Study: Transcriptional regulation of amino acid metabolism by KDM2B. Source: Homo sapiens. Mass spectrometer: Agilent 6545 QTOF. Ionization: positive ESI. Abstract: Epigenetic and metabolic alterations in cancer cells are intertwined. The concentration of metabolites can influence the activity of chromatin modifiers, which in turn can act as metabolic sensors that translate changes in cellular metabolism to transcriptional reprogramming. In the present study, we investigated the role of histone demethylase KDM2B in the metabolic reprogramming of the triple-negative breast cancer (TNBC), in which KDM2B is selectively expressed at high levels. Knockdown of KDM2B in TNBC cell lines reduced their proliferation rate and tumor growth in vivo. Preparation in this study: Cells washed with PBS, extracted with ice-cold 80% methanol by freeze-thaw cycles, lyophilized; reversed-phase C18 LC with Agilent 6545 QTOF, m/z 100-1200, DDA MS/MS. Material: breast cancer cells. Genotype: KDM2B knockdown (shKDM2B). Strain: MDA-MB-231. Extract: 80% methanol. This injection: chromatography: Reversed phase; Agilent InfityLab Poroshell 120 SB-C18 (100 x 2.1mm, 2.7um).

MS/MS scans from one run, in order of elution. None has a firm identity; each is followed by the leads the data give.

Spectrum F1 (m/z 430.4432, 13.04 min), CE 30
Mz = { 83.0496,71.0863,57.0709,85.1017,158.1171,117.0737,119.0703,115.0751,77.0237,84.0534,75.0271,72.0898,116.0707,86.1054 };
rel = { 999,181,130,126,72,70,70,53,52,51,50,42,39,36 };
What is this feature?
By mass alone: 119.0703 C5H11O3+, 85.1017 C6H13+, 83.0496 C5H7O+, 77.0237 C2H5O3+, 71.0863 C5H11+. Formula: undetermined. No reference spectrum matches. The spectrum may be mixed.

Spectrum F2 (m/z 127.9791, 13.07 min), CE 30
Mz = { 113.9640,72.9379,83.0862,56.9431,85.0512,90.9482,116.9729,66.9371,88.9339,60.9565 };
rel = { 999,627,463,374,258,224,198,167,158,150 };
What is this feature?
Likely iron adduct ion: FeC3H6NO+.

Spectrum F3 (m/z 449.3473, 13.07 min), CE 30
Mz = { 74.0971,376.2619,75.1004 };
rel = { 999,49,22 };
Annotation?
By mass alone: 74.0971 C4H12N+. Ranked ion formulas (unconfirmed): C25H45N4O3+ (84% of fragment height). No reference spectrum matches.

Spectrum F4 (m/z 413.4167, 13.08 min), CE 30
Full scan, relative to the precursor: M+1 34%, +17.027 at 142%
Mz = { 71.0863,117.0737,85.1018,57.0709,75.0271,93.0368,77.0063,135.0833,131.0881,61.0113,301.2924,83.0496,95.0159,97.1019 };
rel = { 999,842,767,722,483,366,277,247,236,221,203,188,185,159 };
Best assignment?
By mass alone: 97.1019 C7H13+, 85.1018 C6H13+, 83.0496 C5H7O+, 71.0863 C5H11+. Formula: undetermined. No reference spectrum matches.

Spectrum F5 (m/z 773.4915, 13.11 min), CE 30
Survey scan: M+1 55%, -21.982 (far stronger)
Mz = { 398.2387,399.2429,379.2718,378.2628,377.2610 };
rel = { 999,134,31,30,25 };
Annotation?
Best ion formula, uncertain: C42H66N6NaO6+. This ion alone may not settle the call.
Peak assignments: 398.2387 = C16H33N5NaO5+

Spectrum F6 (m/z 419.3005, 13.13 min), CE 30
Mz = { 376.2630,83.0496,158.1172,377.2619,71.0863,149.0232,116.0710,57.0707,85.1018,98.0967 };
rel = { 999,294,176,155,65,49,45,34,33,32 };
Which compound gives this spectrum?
By mass alone: 83.0496 C5H7O+, 71.0863 C5H11+. Formula: undetermined. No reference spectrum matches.

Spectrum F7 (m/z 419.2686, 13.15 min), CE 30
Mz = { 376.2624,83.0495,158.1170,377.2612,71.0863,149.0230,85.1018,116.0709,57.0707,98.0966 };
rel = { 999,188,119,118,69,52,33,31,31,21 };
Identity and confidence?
Neutral losses: C2H2O to 377.2612. By mass alone: 83.0495 C5H7O+, 71.0863 C5H11+. Formula: undetermined. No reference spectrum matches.

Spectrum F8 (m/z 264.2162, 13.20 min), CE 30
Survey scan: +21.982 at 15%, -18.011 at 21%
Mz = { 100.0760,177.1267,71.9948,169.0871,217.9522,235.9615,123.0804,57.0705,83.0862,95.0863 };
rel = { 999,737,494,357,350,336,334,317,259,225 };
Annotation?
Best ion formula, uncertain: C13H30NO4+.

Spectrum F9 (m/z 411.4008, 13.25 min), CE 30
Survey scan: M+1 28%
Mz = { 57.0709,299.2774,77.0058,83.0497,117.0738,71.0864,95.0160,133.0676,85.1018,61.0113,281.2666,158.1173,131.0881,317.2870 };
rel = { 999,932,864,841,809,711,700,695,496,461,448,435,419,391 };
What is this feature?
By mass alone: 85.1018 C6H13+, 83.0497 C5H7O+. Formula: undetermined. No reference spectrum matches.

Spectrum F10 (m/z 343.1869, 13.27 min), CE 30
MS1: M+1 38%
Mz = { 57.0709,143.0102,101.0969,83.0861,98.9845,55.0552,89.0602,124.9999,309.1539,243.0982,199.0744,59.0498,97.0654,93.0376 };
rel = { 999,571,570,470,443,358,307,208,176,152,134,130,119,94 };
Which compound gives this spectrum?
By mass alone: 101.0969 C6H13O+, 97.0654 C6H9O+, 89.0602 C4H9O2+, 83.0861 C6H11+, 59.0498 C3H7O+. Possible markers: 89.0602 (polyethylene glycol unit). Formula: undetermined. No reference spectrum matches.

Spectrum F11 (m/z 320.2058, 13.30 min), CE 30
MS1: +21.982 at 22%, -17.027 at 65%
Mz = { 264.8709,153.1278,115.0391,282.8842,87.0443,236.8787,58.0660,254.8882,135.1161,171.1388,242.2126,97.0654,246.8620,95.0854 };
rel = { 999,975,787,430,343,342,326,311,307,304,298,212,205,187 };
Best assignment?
Best ion formula, uncertain: C15H30NO6+.
Peak assignments: 242.2126 = C14H28NO2+ loss of CH2O4 | 171.1388 = C10H19O2+ loss of C5H11NO4 | 153.1278 = C10H17O+ loss of C5H13NO5 | 115.0391 = C5H7O3+ | 97.0654 = C6H9O+ | 95.0854 = C7H11+ | 87.0443 = C4H7O2+

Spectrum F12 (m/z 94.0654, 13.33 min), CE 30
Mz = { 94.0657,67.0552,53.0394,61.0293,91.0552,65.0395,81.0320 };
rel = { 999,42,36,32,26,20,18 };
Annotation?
Best ion formula, uncertain: C6H8N+.
Peak assignments: 94.0657 = C6H8N+ (precursor) | 67.0552 = C5H7+ loss of HCN | 65.0395 = C5H5+ loss of CH3N | 53.0394 = C4H5+ loss of C2H3N

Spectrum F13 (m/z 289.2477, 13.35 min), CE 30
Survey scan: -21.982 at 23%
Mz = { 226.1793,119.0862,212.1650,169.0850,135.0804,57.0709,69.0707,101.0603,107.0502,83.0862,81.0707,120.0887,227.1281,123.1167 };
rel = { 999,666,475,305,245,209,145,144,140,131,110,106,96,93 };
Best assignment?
By mass alone: 101.0603 C5H9O2+, 83.0862 C6H11+, 81.0707 C6H9+, 69.0707 C5H9+. Formula: undetermined. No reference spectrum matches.

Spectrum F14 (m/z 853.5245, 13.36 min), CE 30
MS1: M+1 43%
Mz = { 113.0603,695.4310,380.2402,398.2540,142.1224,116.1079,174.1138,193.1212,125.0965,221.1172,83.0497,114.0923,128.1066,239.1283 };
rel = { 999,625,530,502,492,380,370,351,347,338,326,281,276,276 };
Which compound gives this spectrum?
By mass alone: 125.0965 C8H13O+, 116.1079 C6H14NO+, 114.0923 C6H12NO+, 113.0603 C6H9O2+, 83.0497 C5H7O+. Formula: undetermined. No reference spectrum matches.

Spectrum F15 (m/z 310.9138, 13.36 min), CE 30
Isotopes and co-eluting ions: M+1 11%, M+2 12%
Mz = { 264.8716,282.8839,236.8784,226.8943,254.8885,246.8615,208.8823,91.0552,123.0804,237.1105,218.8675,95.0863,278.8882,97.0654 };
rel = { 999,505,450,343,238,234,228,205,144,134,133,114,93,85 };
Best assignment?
Likely inorganic or metal-containing ion.

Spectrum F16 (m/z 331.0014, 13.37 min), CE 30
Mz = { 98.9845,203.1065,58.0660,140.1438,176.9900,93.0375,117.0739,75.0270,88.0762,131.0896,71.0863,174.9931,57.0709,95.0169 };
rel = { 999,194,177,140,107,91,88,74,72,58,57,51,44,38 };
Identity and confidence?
By mass alone: 88.0762 C4H10NO+, 71.0863 C5H11+. Formula: undetermined. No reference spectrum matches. The spectrum may be mixed.

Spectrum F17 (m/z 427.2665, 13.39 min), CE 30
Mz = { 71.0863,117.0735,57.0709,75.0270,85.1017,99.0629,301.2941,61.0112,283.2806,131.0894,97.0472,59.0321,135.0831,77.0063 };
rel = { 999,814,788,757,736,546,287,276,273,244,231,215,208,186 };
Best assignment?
Likely multiply charged ion. This ion alone may not settle the call. The spectrum may be mixed.

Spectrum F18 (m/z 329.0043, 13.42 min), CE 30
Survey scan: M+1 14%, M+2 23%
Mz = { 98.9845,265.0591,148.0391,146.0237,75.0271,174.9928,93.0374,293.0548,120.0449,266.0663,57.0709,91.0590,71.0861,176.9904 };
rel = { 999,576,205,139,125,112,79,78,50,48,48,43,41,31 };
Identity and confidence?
Best ion formula, uncertain: C9H19Cl3O4P+. What was isolated is the M+2 isotope of that ion.

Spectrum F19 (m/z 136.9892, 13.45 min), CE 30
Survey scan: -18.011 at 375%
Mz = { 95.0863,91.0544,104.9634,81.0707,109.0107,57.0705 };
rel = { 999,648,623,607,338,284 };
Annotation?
Likely iron adduct ion: FeC2H9O3+.

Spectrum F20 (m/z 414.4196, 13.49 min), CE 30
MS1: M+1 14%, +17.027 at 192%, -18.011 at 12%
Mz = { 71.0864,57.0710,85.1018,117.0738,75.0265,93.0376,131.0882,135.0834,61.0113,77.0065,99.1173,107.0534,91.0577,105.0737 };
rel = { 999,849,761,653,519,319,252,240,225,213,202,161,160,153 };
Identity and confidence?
By mass alone: 99.1173 C7H15+, 85.1018 C6H13+, 71.0864 C5H11+. Formula: undetermined. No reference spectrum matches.

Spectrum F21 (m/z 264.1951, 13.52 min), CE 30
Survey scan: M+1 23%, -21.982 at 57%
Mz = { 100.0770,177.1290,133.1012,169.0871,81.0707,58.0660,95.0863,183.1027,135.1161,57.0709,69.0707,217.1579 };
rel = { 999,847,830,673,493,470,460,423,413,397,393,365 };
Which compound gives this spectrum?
Best ion formula, uncertain: C16H26NO2+.
Candidates for C16H25NO2 [M+H]+, with the chance of each: Cyclexanone, O=C1CCCC1(CCN1CCOCC1)C1=CCCC1 0.11 | Dendrobine, CC(C)C1C2OC(=O)C1C1CCC3CN(C)C2C31C 0.04 | not listed 0.85
Peak assignments: 177.1290 = C12H17O+ loss of C4H9NO | 133.1012 = C10H13+ loss of C6H13NO2 | 100.0770 = C5H10NO+ loss of C11H16O | 95.0863 = C7H11+ loss of C9H15NO2 | 81.0707 = C6H9+ loss of C10H17NO2 | 69.0707 = C5H9+ loss of C11H17NO2 | 58.0660 = C3H8N+ | 57.0709 = C4H9+

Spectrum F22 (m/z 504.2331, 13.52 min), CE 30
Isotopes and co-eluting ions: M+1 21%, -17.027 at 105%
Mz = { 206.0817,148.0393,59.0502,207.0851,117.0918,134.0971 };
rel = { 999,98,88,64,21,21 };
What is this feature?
Ranked ion formulas (unconfirmed): C25H34N3O8+ (76% of fragment height). Assuming C25H34N3O8+: assigned ions: 206.0817 C11H12NO3+, 148.0393 C8H6NO2+, 59.0502 C3H7O+. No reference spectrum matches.

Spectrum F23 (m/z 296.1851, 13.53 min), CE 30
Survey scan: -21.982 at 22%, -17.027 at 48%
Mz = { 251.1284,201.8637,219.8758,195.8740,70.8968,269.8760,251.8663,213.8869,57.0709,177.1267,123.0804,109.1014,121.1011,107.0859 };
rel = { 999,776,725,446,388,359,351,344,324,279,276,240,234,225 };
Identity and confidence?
Best ion formula, uncertain: C16H26NO4+.

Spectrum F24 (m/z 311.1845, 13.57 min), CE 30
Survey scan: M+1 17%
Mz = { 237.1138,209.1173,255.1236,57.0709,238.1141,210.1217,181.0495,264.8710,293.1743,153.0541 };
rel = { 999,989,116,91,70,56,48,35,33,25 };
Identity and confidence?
Best ion formula, uncertain: C17H27O5+.
Peak assignments: 255.1236 = C13H19O5+ loss of C4H8 | 237.1138 = C13H17O4+ loss of C4H10O | 209.1173 = C12H17O3+ loss of C5H10O2 | 181.0495 = C9H9O4+ loss of C8H18O | 57.0709 = C4H9+

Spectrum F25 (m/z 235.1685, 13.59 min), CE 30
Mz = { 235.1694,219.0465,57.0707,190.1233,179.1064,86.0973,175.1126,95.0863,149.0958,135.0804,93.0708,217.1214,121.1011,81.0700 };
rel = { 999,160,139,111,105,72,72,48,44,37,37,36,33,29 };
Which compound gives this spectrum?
Neutral losses: C4H8 to 179.1064. By mass alone: 121.1011 C9H13+, 95.0863 C7H11+, 93.0708 C7H9+, 86.0973 C5H12N+, 81.0700 C6H9+. Possible markers: 86.0973 (leucine or isoleucine immonium). Formula: undetermined. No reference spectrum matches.

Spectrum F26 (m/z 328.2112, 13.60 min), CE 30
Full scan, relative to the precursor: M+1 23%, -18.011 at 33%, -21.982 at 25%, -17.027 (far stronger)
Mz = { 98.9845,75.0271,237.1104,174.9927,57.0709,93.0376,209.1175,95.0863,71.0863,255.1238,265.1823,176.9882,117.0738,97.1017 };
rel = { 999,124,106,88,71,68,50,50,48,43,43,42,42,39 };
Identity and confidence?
Best ion formula, uncertain: C17H30NO5+. This ion alone may not settle the call. Much of the strong signal is not assigned to this ion.

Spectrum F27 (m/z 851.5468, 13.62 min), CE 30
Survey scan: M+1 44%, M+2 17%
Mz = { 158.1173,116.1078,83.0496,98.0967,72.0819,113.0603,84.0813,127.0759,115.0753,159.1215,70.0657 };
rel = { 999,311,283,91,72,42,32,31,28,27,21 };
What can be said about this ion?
By mass alone: 116.1078 C6H14NO+, 98.0967 C6H12N+, 83.0496 C5H7O+. Formula: undetermined. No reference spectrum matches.

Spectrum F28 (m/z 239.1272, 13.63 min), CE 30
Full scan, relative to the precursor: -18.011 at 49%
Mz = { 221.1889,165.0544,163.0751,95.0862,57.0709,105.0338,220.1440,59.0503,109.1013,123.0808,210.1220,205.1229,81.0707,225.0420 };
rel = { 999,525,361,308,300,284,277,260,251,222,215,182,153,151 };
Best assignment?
Best ion formula, uncertain: C13H19O4+.
Peak assignments: 165.0544 = C9H9O3+ loss of C4H10O | 163.0751 = C10H11O2+ loss of C3H8O2 | 123.0808 = C8H11O+ loss of C5H8O3 | 109.1013 = C8H13+ loss of C5H6O4 | 105.0338 = C7H5O+ loss of C6H14O3 | 95.0862 = C7H11+ loss of C6H8O4 | 81.0707 = C6H9+ loss of C7H10O4 | 59.0503 = C3H7O+ loss of C10H12O3 | 57.0709 = C4H9+ loss of C9H10O4

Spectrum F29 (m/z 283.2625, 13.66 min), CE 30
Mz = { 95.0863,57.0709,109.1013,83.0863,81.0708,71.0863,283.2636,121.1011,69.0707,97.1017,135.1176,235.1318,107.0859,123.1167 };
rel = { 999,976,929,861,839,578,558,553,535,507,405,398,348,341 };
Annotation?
Likely formula C18H34O2 ([M+H]+, ion C18H35O2+).
Peak assignments: 283.2636 = C18H35O2+ (precursor) | 135.1176 = C10H15+ loss of C8H20O2 | 123.1167 = C9H15+ loss of C9H20O2 | 121.1011 = C9H13+ loss of C9H22O2 | 109.1013 = C8H13+ loss of C10H22O2 | 107.0859 = C8H11+ loss of C10H24O2 | 97.1017 = C7H13+ loss of C11H22O2 | 95.0863 = C7H11+ loss of C11H24O2 | 83.0863 = C6H11+ | 81.0708 = C6H9+ | 71.0863 = C5H11+ | 69.0707 = C5H9+ | 57.0709 = C4H9+
